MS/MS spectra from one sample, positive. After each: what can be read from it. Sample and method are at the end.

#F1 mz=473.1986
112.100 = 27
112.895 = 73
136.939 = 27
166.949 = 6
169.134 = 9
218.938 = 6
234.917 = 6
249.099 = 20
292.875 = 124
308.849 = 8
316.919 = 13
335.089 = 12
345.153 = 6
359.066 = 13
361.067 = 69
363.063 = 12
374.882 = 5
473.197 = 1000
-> Ion formula C20H34NaO11+; adduct and structure open. Another ion of the same compound would help confirm this. RT = 0.3 min

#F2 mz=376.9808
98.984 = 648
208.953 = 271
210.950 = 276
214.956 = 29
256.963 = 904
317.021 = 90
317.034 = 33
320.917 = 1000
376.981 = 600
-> Likely inorganic or metal-containing ion. RT = 0.9 min

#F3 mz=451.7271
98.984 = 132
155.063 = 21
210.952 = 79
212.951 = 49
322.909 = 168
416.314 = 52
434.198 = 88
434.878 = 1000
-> Likely inorganic or metal-containing ion. RT = 0.6 min

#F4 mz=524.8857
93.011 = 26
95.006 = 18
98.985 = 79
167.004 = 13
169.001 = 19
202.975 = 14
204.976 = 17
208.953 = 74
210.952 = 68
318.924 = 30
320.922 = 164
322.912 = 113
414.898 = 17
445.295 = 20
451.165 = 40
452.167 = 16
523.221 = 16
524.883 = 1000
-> Likely inorganic or metal-containing ion. RT = 1.0 min

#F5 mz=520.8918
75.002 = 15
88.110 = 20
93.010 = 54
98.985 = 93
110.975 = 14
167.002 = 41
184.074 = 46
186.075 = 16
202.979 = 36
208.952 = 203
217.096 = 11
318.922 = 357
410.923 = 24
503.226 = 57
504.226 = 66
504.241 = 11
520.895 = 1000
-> Likely inorganic or metal-containing ion. RT = 1.0 min

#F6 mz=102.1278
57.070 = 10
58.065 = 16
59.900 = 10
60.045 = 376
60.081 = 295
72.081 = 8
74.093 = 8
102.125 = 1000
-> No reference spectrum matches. No formula scored well. Losses from the precursor: C3H6 to 60.081. By mass alone: 60.081 C3H10N+. RT = 0.1 min

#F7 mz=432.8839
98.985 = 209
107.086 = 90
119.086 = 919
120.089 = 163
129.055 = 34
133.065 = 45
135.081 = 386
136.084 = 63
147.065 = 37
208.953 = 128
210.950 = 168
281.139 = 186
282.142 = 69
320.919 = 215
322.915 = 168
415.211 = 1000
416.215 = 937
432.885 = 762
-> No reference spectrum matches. No formula scored well. By mass alone: 135.081 C9H11O+, 119.086 C9H11+, 107.086 C8H11+. RT = 0.7 min

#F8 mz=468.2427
111.046 = 52
112.896 = 47
138.939 = 72
140.069 = 193
155.070 = 234 "C8H11O3+"
173.081 = 306 "C8H13O4+"
217.106 = 443 "C10H17O5+"
235.116 = 95
261.133 = 74 "C12H21O6+"
302.940 = 49
303.945 = 131
323.170 = 123 "C14H27O8+ (C6H11NO3 lost)"
345.156 = 111
389.182 = 168 "C18H29O9+ (C2H9NO2 lost)"
433.204 = 869 "C20H33O10+ (H2O + NH3 lost)"
451.216 = 465 "C20H35O11+ (NH3 lost)"
451.382 = 61
468.241 = 1000 "precursor"
-> Ion C20H38NO11+, likely [M+NH4]+ of C20H34O11; structure open. Class: Carboxylic acids and derivatives. RT = 0.3 min.
Candidates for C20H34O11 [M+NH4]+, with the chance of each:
  0.11 O=C(O)CCCCC(=O)OCCOCCOC(=O)CCCCC(=O)OCCOCCO (in silico)
  0.89 other

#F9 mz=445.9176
98.985 = 183
208.952 = 342 "C3H8Cl2O4P+"
318.921 = 424
428.890 = 1000 "C9H16Cl6O4P+ (NH3 lost)"
445.917 = 121 "precursor"
-> Likely Tris(1,3-dichloro-2-propyl) phosphate, O=P(OC(CCl)CCl)(OC(CCl)CCl)OC(CCl)CCl (C9H15Cl6O4P, [M+NH4]+). RT = 0.8 min.
Candidates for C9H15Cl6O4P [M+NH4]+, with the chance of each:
  0.74 Tris(1,3-dichloro-2-propyl) phosphate, O=P(OC(CCl)CCl)(OC(CCl)CCl)OC(CCl)CCl
  0.07 tris(2,3-dichloropropyl) phosphate, O=P(OCC(Cl)CCl)(OCC(Cl)CCl)OCC(Cl)CCl
  0.19 other

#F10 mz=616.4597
59.052 = 25
115.075 = 8
117.091 = 45 "C6H13O2+"
175.133 = 63 "C9H19O3+"
233.174 = 50 "C12H25O4+"
291.216 = 33 "C15H31O5+"
349.258 = 21
407.299 = 14
498.148 = 7
557.159 = 23
599.434 = 284 "C30H63O11+ (NH3 lost)"
616.461 = 1000 "precursor"
-> [M+NH4]+ of C30H62O11; best candidate, uncertain: PPG (10), CC(O)COC(C)COC(C)COC(C)COC(C)COC(C)COC(C)COC(C)COC(C)COC(C)CO. Class: Organooxygen compounds. RT = 0.7 min.
Candidates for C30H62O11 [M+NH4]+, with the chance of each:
  0.67 PPG (10), CC(O)COC(C)COC(C)COC(C)COC(C)COC(C)COC(C)COC(C)COC(C)COC(C)CO
  0.11 CC(O)COC(C)COC(C)COC(C)COC(C)COCC(C)OCC(C)OCC(C)OCC(C)OCC(C)O
  0.22 other

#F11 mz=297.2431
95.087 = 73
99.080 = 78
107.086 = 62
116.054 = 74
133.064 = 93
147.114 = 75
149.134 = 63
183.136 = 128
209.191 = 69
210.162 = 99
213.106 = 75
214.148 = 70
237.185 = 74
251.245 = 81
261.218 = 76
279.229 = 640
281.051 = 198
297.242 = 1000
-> Ion formula C18H33O3+; adduct and structure open. RT = 0.9 min

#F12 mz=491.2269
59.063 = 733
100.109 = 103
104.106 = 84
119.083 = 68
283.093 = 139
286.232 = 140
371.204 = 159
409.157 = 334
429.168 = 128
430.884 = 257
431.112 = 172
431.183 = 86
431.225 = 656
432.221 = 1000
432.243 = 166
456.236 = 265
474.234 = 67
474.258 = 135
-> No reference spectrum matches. No formula scored well. By mass alone: 104.106 C5H14NO+. RT = 1.0 min

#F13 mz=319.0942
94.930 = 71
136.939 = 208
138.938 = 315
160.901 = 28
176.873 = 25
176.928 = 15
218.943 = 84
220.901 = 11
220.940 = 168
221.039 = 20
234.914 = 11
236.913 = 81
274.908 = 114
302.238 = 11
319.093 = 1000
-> Ion formula C15H20KO5+; adduct and structure open. Another ion of the same compound would help confirm this. RT = 0.4 min

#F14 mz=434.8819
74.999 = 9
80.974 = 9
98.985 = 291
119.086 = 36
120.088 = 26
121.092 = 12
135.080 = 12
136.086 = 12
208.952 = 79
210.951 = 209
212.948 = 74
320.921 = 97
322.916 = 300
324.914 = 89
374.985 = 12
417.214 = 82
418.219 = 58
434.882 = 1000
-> Likely inorganic or metal-containing ion. RT = 0.8 min

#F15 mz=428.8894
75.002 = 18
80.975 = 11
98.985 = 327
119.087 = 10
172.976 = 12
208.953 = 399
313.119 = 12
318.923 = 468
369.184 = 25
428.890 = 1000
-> Ion formula C9H16Cl6O4P+; adduct and structure open. RT = 0.7 min

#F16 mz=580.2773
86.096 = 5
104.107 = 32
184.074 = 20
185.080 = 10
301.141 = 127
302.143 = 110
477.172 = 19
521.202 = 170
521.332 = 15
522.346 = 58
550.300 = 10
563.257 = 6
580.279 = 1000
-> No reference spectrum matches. No formula scored well. Losses from the precursor: C3H9N to 521.202. By mass alone: 104.107 C5H14NO+. RT = 1.1 min

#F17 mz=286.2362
72.045 = 38
212.242 = 25
240.232 = 1000 "C15H30NO+ (CH2O2 lost)"
269.218 = 22
269.239 = 33
286.240 = 410 "precursor"
-> Ion C16H32NO3+, likely [M+H]+ of C16H31NO3; structure open. RT = 1.4 min.
Candidates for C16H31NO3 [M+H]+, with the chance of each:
  0.42 CCCCCCCCCCCN1CC(O)CC1C(=O)O
  0.05 5-oxo-5-(undecylamino)pentanoic acid, CCCCCCCCCCCNC(=O)CCCC(=O)O
  0.05 14-(dimethylamino)-14-oxotetradecanoic acid, CN(C)C(=O)CCCCCCCCCCCCC(=O)O
  0.48 other

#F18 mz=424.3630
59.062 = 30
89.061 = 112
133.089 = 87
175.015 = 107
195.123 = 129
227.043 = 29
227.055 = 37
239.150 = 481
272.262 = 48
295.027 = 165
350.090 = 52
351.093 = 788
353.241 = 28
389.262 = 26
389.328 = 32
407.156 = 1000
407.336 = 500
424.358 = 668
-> Ion formula probably C22H50NO6+. RT = 1.0 min

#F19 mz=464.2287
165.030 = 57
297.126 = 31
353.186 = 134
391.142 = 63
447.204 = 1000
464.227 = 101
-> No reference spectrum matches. Formula candidates: C25H35KN3O3+ (score 0.72, explains 95%). Top candidate: [M+K]+ of C25H35N3O3. If C25H35KN3O3+: main product ions: 447.204 C25H32KN2O3+, 391.142 C21H24KN2O3+. Losses from the precursor: NH3 to 447.204. RT = 0.8 min

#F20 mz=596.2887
111.045 = 14
155.069 = 115
173.080 = 188
217.106 = 263 "C10H17O5+"
235.116 = 24 "C10H19O6+"
261.132 = 28 "C12H21O6+"
309.133 = 11
323.172 = 26 "C14H27O8+"
327.142 = 23
345.153 = 106 "C16H25O8+"
389.179 = 191 "C18H29O9+"
433.205 = 390 "C20H33O10+ (C6H13NO4 lost)"
451.218 = 80 "C20H35O11+ (C6H11NO3 lost)"
477.239 = 17
561.250 = 500
579.260 = 141
587.772 = 12
596.288 = 1000 "precursor"
-> Ion formula probably C26H46NO14+. RT = 0.3 min.
Candidates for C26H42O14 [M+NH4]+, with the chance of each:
  0.22 O=C(O)CCCCC(=O)OCCOCCOC(=O)CCCCC(=O)OCCOCCOC(=O)CCCCC(=O)O (in silico)
  0.78 other

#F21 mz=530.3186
86.097 = 8
100.113 = 17 "C6H14N+"
104.107 = 39 "C5H14NO+"
146.983 = 20 "C2H5NaO4P+"
313.265 = 11
325.274 = 23 "C20H37O3+"
389.266 = 19
410.177 = 12
459.247 = 28 "C21H41NaO7P+ (C4H9N lost)"
471.247 = 330 "C22H41NaO7P+ (C3H9N lost)"
483.247 = 40
518.318 = 108
528.629 = 9
530.320 = 1000 "precursor"
-> Ion formula probably C25H50NNaO7P+. Class: Glycerophospholipids. RT = 1.4 min

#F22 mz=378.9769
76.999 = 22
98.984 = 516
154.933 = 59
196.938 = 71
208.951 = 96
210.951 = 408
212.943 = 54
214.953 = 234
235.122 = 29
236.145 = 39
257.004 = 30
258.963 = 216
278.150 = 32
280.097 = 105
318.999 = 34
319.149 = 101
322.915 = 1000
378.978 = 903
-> Likely inorganic or metal-containing ion. RT = 0.9 min

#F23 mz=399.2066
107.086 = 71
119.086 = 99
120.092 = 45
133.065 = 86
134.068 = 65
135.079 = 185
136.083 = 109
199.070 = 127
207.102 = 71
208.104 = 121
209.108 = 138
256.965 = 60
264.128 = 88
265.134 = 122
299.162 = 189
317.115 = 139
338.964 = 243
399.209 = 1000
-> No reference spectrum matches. No formula scored well. By mass alone: 119.086 C9H11+, 107.086 C8H11+. RT = 1.2 min

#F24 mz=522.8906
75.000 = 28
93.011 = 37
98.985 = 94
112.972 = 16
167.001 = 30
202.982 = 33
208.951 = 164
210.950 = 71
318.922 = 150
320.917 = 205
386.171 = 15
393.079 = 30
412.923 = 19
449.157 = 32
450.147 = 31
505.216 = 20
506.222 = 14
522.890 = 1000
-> Likely inorganic or metal-containing ion. RT = 1.0 min

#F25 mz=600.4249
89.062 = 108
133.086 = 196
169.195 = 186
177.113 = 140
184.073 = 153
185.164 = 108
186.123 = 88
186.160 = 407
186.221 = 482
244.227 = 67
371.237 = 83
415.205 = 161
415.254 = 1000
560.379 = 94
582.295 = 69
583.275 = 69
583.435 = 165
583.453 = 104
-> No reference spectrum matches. No formula scored well. By mass alone: 169.195 C12H25+, 133.086 C6H13O3+. RT = 0.7 min

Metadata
Organism or sample type: Rattus norvegicus
Material: plasma
Method: RP LC-QTOF
Treatment: 8 weeks exercise training
Time: 106 week of age
Strain: high responder to training (HRT)
Sex: Female
Data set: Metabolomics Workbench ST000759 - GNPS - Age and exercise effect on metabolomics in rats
